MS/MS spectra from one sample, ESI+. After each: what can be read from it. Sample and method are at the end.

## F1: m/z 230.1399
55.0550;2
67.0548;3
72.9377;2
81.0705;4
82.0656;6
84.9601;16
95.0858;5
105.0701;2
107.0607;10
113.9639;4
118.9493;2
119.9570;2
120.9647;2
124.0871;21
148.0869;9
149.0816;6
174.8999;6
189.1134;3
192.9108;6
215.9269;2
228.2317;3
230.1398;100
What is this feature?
Ion formula probably C12H16N5+. (p = 0.79). tR 6.0 min.
Peaks: 55.0550 C4H7+ | 67.0548 C5H7+ | 81.0705 C6H9+ | 82.0656 C5H8N+ | 95.0858 C7H11+ | 105.0701 C8H9+ | 107.0607 C6H7N2+ | 124.0871 C6H10N3+ | 148.0869 C8H10N3+ (loss of C4H6N2) | 149.0816 C7H9N4+ (loss of C5H7N) | 189.1134 C10H13N4+ (loss of C2H3N) | 230.1398 precursor

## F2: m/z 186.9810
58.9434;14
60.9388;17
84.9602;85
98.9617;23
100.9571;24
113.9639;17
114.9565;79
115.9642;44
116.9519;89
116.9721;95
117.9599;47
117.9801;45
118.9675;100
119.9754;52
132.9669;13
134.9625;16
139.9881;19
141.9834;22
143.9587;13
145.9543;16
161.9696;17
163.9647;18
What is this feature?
Reads as inorganic or metal-containing ion. (p = 0.80). tR 6.0 min.

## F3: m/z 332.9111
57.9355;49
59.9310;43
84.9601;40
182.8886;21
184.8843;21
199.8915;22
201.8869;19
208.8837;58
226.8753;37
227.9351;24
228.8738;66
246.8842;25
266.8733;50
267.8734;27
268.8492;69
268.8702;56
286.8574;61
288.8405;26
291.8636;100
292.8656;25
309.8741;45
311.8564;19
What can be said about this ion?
Reads as inorganic or metal-containing ion. (p = 0.80). tR 6.0 min.

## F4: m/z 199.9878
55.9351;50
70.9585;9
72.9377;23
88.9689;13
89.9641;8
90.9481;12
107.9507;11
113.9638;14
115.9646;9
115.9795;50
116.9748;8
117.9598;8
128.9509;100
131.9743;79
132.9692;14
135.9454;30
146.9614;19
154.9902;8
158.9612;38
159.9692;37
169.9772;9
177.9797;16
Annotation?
Reads as inorganic or metal-containing ion. (p = 0.80). tR 6.0 min.

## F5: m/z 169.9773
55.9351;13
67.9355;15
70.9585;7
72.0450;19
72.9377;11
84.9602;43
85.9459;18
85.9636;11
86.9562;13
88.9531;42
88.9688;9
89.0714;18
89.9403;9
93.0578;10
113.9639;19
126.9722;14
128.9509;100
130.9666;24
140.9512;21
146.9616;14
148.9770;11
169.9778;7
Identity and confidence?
Reads as inorganic or metal-containing ion. (p = 0.80). tR 6.0 min.

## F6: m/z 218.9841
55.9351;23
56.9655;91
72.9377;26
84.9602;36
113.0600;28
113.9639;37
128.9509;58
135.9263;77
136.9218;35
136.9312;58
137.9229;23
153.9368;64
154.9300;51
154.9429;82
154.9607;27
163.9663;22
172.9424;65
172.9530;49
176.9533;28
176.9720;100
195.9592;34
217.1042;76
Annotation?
Reads as inorganic or metal-containing ion. (p = 0.80). tR 6.0 min.

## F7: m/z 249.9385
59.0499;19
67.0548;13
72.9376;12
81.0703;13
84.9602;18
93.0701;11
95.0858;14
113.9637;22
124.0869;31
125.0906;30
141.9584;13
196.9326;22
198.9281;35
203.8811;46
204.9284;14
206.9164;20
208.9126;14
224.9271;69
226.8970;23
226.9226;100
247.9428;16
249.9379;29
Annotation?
Reads as inorganic or metal-containing ion. (p = 0.80). tR 6.0 min.

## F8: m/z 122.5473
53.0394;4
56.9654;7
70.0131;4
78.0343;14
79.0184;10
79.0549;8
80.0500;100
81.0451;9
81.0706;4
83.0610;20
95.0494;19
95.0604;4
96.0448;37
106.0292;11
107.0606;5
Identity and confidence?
No confident match or formula. tR 6.0 min.

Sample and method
Species: Mus musculus
Instrument: Q Exactive
Study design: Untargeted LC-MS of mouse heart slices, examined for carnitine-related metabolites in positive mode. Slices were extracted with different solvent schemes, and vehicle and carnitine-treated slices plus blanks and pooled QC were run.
Material: heart slices
Latitude and longitude as deposited: 35.19 N, 97.44 W
Extract: methanol-water (1:1)
Method: C8 column, positive mode, Q Exactive
Study: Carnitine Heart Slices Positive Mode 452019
